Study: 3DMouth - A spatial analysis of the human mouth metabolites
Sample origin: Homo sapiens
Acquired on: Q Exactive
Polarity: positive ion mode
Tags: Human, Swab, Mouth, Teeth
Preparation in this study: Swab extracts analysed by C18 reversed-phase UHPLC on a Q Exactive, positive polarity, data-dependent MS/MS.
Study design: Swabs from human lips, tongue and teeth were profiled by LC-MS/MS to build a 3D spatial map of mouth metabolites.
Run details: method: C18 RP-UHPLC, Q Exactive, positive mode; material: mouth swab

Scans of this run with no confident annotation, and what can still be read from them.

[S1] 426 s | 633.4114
85.1017 19.1 "C6H13+" / 87.0445 10.8 "C4H7O2+" / 89.0602 80.6 / 103.0757 58.1 "C5H11O2+" / 121.0649 43.9 "C8H9O+" / 133.0859 56.9 / 147.0468 6.3 / 147.0804 8.7 "C10H11O+" / 147.1013 10.6 "C7H15O3+" / 149.0708 16.3 / 165.0909 32.5 "C10H13O2+" / 177.1120 15.6 / 193.0970 100.0 / 194.1004 12.0 / 209.1174 10.8 "C12H17O3+" / 219.0762 10.7 / 247.2053 16.1 "C17H27O+" / 291.2314 21.2 "C19H31O2+" / 359.2060 25.4 / 360.2097 6.4 / 485.3467 10.4 / 633.4103 14.0 "precursor".
Best ion formula, uncertain: C33H62O9P+. This ion alone may not settle the call. (p = 0.61)

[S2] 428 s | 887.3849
83.0506 3.0 "C5H7O+" / 87.0453 1.3 / 89.0611 7.5 "C4H9O2+" / 95.0174 2.4 / 103.0757 32.5 "C5H11O2+" / 111.0457 10.2 "C6H7O2+" / 127.0772 2.7 "C7H11O2+" / 129.0557 1.2 / 133.0865 3.8 "C6H13O3+" / 147.0489 3.1 / 147.1019 6.7 "C7H15O3+" / 149.0716 1.5 / 155.0702 37.0 / 156.0759 3.1 / 173.0809 10.6 "C8H13O4+" / 208.1054 2.4 / 217.1071 11.6 / 219.0802 2.8 / 261.1381 2.4 / 359.0339 2.3 / 433.2068 3.6 / 887.3879 100.0 "precursor".
Likely formula C40H64O20 ([M+Na]+, ion C40H64NaO20+). This ion alone may not settle the call. (p = 0.80)

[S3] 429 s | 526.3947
85.1017 23.3 "C6H13+" / 87.0445 4.1 "C4H7O2+" / 89.0602 100.0 "C4H9O2+" / 90.0636 3.9 / 97.1016 4.7 "C7H13+" / 99.1170 4.4 "C7H15+" / 103.0757 26.6 "C5H11O2+" / 117.0912 6.1 "C6H13O2+" / 133.0859 57.2 "C6H13O3+" / 134.0893 4.4 / 147.1013 4.5 "C7H15O3+" / 177.1120 19.0 "C8H17O4+" / 205.1072 5.3 "C9H17O5+" / 243.2315 7.8 "C15H31O2+" / 255.2318 5.3 "C16H31O2+" / 287.2576 6.0 "C17H35O3+" / 297.0457 5.1 / 327.2008 15.4 "C14H31O8+ loss of C12H25NO" / 447.3461 3.9 / 481.3730 12.3 "C25H53O8+ loss of CH3NO" / 482.3762 4.9 / 526.3948 13.2 "precursor".
Likely formula C26H52O9 ([M+NH4]+, ion C26H56NO9+). Class: Carboxylic acids and derivatives. (p = 0.79).
Chance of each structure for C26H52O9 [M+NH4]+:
- CCCCCCCCCCCOCCOCCOCCOCCOCCOCCOCCOC=O (in silico): 14%
- something else: 86%

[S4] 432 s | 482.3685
85.1017 21.5 "C6H13+" / 89.0602 100.0 "C4H9O2+" / 90.0634 4.7 / 97.1016 3.8 / 99.1173 3.5 / 103.0757 6.3 "C5H11O2+" / 107.0705 3.2 / 117.0912 4.2 "C6H13O2+" / 133.0859 54.0 "C6H13O3+" / 134.0893 4.7 / 155.1795 3.0 / 177.1121 18.2 "C8H17O4+" / 195.1226 2.9 / 205.1068 4.3 "C9H17O5+" / 243.2317 9.2 "C15H31O2+" / 283.1749 22.8 "C12H27O7+ loss of C12H25NO" / 284.1783 3.4 / 287.2577 4.3 "C17H35O3+ loss of C7H17NO5" / 437.3467 21.2 "C23H49O7+ loss of CH3NO" / 438.3503 6.6 / 447.3469 2.9 / 482.3681 8.0 "precursor".
Likely formula C24H48O8 ([M+NH4]+, ion C24H52NO8+). Class: Carboxylic acids and derivatives. (p = 0.85)

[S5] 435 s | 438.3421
83.0860 2.5 / 85.1017 21.7 "C6H13+" / 89.0602 100.0 "C4H9O2+" / 90.0634 5.0 / 97.1015 3.7 / 99.1172 3.2 / 107.0705 3.6 / 133.0859 58.3 "C6H13O3+" / 134.0893 4.7 / 151.0964 5.0 "C6H15O4+" / 155.1794 2.8 / 177.1120 11.8 "C8H17O4+" / 195.1227 3.9 / 199.2054 2.2 / 205.1068 2.2 / 239.1485 35.9 "C10H23O6+ loss of C12H25NO" / 240.1522 4.4 / 243.2316 7.1 "C15H31O2+ loss of C7H17NO5" / 287.2581 2.8 / 393.3205 32.9 "C21H45O6+ loss of CH3NO" / 394.3239 9.4 / 438.3422 2.9 "precursor".
Best ion formula, uncertain: C22H48NO7+. The call may need more than this one scan. (p = 0.58)

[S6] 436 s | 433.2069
83.0497 6.2 "C5H7O+" / 83.0861 1.9 / 89.0602 1.9 / 101.0600 1.6 / 111.0443 13.4 "C6H7O2+" / 113.0599 2.1 / 127.0754 4.3 "C7H11O2+" / 129.0547 4.0 / 137.0598 1.2 / 155.0701 100.0 / 156.0735 9.9 / 167.0556 1.3 / 173.0807 20.8 "C8H13O4+" / 174.0840 2.1 / 199.0964 1.9 / 217.1069 14.3 "C10H17O5+" / 218.1102 2.2 / 261.1331 2.3 / 345.1538 1.9 / 389.1801 7.7 "C18H29O9+ loss of C2H4O" / 390.1830 2.4 / 433.2065 32.4 "precursor".
Tentatively 1,4,7,14,17,20-hexaoxacyclohexacosane-8,13,21,26-tetrone, O=C1CCCCC(=O)OCCOCCOC(=O)CCCCC(=O)OCCOCCO1 (C20H32O10, [M+H]+). Class: Carboxylic acids and derivatives. (p = 0.67).
Chance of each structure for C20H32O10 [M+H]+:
- 1,4,7,14,17,20-hexaoxacyclohexacosane-8,13,21,26-tetrone, O=C1CCCCC(=O)OCCOCCOC(=O)CCCCC(=O)OCCOCCO1: 67%
- something else: 33%

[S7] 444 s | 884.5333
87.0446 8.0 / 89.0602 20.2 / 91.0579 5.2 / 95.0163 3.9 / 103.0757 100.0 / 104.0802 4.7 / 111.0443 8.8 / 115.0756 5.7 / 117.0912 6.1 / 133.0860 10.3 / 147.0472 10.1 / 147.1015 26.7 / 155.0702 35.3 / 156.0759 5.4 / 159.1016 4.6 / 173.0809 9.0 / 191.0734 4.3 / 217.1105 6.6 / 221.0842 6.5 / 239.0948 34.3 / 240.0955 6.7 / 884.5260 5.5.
Fragments with one fitting formula: 89.0602 C4H9O2+, 87.0446 C4H7O2+.

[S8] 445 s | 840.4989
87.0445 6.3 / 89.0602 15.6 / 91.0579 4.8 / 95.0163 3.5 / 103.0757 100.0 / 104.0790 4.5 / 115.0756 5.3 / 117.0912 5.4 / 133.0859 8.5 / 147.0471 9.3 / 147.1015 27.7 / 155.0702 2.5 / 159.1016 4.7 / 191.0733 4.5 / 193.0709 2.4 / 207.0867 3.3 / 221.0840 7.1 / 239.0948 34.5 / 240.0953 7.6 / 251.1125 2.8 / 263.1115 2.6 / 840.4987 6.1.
Fragments with one fitting formula: 89.0602 C4H9O2+, 87.0445 C4H7O2+.

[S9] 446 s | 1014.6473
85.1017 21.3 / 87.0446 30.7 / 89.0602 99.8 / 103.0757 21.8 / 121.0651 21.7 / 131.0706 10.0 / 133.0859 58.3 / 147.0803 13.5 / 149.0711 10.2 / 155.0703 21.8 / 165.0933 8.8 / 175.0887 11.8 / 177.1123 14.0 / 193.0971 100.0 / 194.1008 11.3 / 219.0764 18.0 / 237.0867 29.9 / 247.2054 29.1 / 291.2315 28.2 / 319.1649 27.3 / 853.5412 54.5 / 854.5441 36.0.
Fragments with one fitting formula: 89.0602 C4H9O2+, 87.0446 C4H7O2+, 85.1017 C6H13+.

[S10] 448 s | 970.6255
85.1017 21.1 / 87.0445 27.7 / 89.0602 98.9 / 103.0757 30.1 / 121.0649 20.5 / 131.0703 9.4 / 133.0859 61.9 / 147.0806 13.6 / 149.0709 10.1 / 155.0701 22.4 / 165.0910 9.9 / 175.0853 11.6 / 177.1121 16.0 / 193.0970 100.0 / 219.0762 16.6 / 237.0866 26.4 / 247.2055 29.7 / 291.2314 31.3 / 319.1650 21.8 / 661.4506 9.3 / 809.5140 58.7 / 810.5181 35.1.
Fragments with one fitting formula: 89.0602 C4H9O2+, 87.0445 C4H7O2+, 85.1017 C6H13+.

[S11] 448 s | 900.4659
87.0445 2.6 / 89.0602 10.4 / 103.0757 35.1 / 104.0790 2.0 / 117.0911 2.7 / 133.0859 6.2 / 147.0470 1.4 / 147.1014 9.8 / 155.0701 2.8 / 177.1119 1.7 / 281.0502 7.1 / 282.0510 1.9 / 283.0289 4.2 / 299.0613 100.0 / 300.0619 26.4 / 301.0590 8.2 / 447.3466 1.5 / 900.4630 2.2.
Likely siloxane background ion. (p = 0.95)

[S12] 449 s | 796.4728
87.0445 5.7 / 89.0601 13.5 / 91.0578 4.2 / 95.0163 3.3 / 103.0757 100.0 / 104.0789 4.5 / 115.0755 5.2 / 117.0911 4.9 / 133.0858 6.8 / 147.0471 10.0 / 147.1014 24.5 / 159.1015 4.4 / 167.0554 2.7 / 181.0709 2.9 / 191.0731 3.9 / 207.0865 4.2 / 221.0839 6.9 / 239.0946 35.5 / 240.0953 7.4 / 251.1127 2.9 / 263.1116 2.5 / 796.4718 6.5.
Fragments with one fitting formula: 89.0601 C4H9O2+, 87.0445 C4H7O2+.

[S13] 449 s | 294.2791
81.0705 50.7 "C6H9+" / 83.0861 46.9 "C6H11+" / 85.1025 12.2 "C6H13+" / 93.0702 13.7 "C7H9+" / 95.0859 69.6 "C7H11+ loss of C12H25NO" / 97.1015 43.9 "C7H13+ loss of C12H23NO" / 100.0760 22.6 "C5H10NO+ loss of C14H26" / 107.0860 13.8 "C8H11+ loss of C11H25NO" / 109.1014 48.1 "C8H13+ loss of C11H23NO" / 111.1183 15.1 "C8H15+ loss of C11H21NO" / 114.0915 31.0 "C6H12NO+ loss of C13H24" / 121.1013 18.2 "C9H13+ loss of C10H23NO" / 123.1169 25.7 "C9H15+ loss of C10H21NO" / 128.1069 29.5 "C7H14NO+ loss of C12H22" / 133.1012 15.4 "C10H13+ loss of C9H23NO" / 135.1168 14.8 "C10H15+ loss of C9H21NO" / 142.1226 24.6 "C8H16NO+ loss of C11H20" / 149.1323 12.0 "C11H17+ loss of C8H19NO" / 156.1382 14.6 "C9H18NO+ loss of C10H18" / 161.1327 11.5 "C12H17+ loss of C7H19NO" / 245.2261 18.4 "C18H29+ loss of CH7NO" / 294.2789 100.0 "precursor".
Probably FA 18:2 amide of methylamine, C19H35NO, as [M+H]+. (p = 0.70)

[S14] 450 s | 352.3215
79.0216 16.4 / 81.0704 89.7 "C6H9+" / 83.0869 31.4 "C6H11+" / 93.0371 21.7 / 95.0163 40.1 / 95.0859 94.6 "C7H11+" / 97.1015 22.7 "C7H13+" / 103.0757 22.9 "C5H11O2+" / 107.0870 14.1 "C8H11+" / 109.1014 62.8 "C8H13+" / 117.0733 21.1 / 121.1013 19.6 "C9H13+" / 123.1169 41.3 "C9H15+" / 131.0886 22.0 / 135.1185 18.5 "C10H15+" / 137.1324 18.4 "C10H17+" / 303.1845 18.3 / 313.2913 14.0 / 331.3021 24.7 / 335.2939 100.0 "C22H39O2+ loss of NH3" / 336.2970 32.8 / 352.3218 32.9 "precursor".
Tentatively the lipid FA 22:3 (C22H38O2, [M+NH4]+). (p = 0.53)

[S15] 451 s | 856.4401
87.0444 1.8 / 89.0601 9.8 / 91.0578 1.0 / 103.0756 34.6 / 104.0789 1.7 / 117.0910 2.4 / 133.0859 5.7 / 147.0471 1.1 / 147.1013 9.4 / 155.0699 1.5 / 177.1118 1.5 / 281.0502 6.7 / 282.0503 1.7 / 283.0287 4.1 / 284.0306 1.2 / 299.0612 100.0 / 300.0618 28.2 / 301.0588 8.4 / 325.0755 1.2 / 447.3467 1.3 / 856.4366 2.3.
Likely siloxane background ion. (p = 0.95)

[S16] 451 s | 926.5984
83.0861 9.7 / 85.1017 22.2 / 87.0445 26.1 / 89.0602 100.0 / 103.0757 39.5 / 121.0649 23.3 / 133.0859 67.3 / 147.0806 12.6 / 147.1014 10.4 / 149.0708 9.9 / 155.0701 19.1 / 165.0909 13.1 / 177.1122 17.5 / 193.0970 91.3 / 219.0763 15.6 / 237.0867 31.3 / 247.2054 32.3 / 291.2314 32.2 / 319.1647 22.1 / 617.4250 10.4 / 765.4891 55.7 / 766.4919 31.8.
Fragments with one fitting formula: 89.0602 C4H9O2+, 87.0445 C4H7O2+, 85.1017 C6H13+, 83.0861 C6H11+.

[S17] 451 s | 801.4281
87.0455 3.5 "C4H7O2+" / 89.0434 3.7 / 89.0497 3.8 / 89.0601 13.9 "C4H9O2+" / 91.0579 4.4 / 95.0163 5.8 / 103.0757 78.5 "C5H11O2+" / 104.0803 3.6 / 111.0455 3.4 "C6H7O2+" / 117.0925 2.7 / 133.0861 7.8 "C6H13O3+" / 147.0472 6.2 / 147.1015 13.7 "C7H15O3+" / 155.0701 13.1 / 173.0830 3.6 / 177.1147 2.3 / 217.1071 5.3 "C10H17O5+" / 219.0796 2.3 / 281.2470 8.6 "C18H33O2+" / 282.2549 2.3 / 344.9829 3.8 / 801.4267 100.0 "precursor".
Best ion formula, uncertain: C40H65O16+. The call may need more than this one scan. (p = 0.60).
Chance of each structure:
- (AA-BD)2 cylic, O=C1CCCCC(=O)OCCCCOC(=O)CCCCC(=O)OCCCCO1 as [2M+H]+: 9%
- O=C1CCCCC(=O)OCCCCOC(=O)CCCCC(=O)OCCCCOC(=O)CCCCC(=O)OCCCCOC(=O)CCCCC(=O)OCCCCO1 as [M+H]+: 6%
- something else: 85%

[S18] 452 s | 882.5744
85.1017 12.8 "C6H13+" / 87.0445 15.0 "C4H7O2+" / 89.0602 52.7 "C4H9O2+" / 103.0757 51.4 "C5H11O2+" / 111.0456 15.5 "C6H7O2+" / 121.0649 14.6 "C8H9O+" / 133.0859 37.0 "C6H13O3+" / 147.1015 13.5 "C7H15O3+" / 155.0701 100.0 / 165.0933 9.0 / 173.0808 22.9 "C8H13O4+" / 177.1121 9.6 "C8H17O4+" / 193.0970 49.1 / 217.1068 22.0 "C10H17O5+" / 237.0866 15.4 / 247.2054 16.9 "C17H27O+" / 291.2314 18.0 "C19H31O2+" / 299.0612 11.9 "C9H15O11+" / 319.1647 9.9 / 721.4622 35.9 "C33H69O16+ loss of C11H15N" / 722.4658 18.8 "C36H68NO13+ loss of C8H16O3" / 865.4055 13.1.
Best ion formula, uncertain: C44H84NO16+. (p = 0.52)

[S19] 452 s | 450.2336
83.0497 4.9 "C5H7O+" / 83.0860 2.7 / 89.0601 7.0 "C4H9O2+" / 103.0757 9.1 "C5H11O2+" / 111.0442 13.6 "C6H7O2+" / 127.0757 3.6 / 129.0548 3.2 / 133.0859 4.2 "C6H13O3+" / 147.1016 2.5 / 155.0702 100.0 / 156.0735 10.5 / 173.0807 21.4 "C8H13O4+" / 199.0969 2.4 / 217.1068 16.4 "C10H17O5+" / 218.1101 2.3 / 261.1323 2.5 / 299.0617 2.7 / 389.1801 10.8 "C18H29O9+ loss of C2H7NO" / 390.1823 2.8 / 433.2065 80.9 "C20H33O10+ loss of NH3" / 434.2100 24.1 / 435.2112 3.0.
Likely 1,4,7,14,17,20-hexaoxacyclohexacosane-8,13,21,26-tetrone, O=C1CCCCC(=O)OCCOCCOC(=O)CCCCC(=O)OCCOCCO1 (C20H32O10, [M+NH4]+). Class: Carboxylic acids and derivatives. (p = 0.74).
Chance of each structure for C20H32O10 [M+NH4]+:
- 1,4,7,14,17,20-hexaoxacyclohexacosane-8,13,21,26-tetrone, O=C1CCCCC(=O)OCCOCCOC(=O)CCCCC(=O)OCCOCCO1: 74%
- something else: 26%

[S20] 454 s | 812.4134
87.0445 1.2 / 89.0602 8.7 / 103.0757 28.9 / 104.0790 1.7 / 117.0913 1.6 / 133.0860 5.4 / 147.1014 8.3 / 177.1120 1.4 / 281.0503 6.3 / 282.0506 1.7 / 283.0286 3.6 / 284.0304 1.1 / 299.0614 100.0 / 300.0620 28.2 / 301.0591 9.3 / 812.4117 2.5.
Likely siloxane background ion. (p = 0.95)

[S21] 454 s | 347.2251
85.1017 3.0 / 87.0267 1.6 / 89.0060 83.1 "C3H5OS+" / 90.0097 2.6 / 91.0018 3.2 / 95.0861 1.1 / 105.0008 5.3 "C3H5O2S+" / 115.0214 36.9 "C5H7OS+" / 116.0251 2.1 / 117.0172 1.3 / 123.0917 4.6 / 133.0318 5.5 "C5H9O2S+" / 143.0161 100.0 "C6H7O2S+" / 144.0195 7.1 / 145.0116 3.4 / 161.0265 9.0 "C6H9O3S+ loss of C12H26O" / 179.0373 3.1 / 329.2152 1.7.
[M+H]+ of C18H34O4S; a weak lead is 3-(3-dodecoxy-3-oxopropyl)sulfanylpropanoic acid, CCCCCCCCCCCCOC(=O)CCSCCC(=O)O or something close to it. (p = 0.61).
Chance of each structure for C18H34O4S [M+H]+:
- 3-(3-dodecoxy-3-oxopropyl)sulfanylpropanoic acid, CCCCCCCCCCCCOC(=O)CCSCCC(=O)O: 61%
- something else: 39%

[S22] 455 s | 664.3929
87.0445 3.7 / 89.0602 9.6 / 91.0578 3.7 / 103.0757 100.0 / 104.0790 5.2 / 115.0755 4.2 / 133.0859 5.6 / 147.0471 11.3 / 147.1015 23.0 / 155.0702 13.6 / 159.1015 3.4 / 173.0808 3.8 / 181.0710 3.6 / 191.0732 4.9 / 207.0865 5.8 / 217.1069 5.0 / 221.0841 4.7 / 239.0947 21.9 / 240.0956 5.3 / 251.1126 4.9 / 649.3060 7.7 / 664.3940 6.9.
Fragments with one fitting formula: 89.0602 C4H9O2+. Candidate ion formulas, none certain: C32H58NO13+ 0.18.
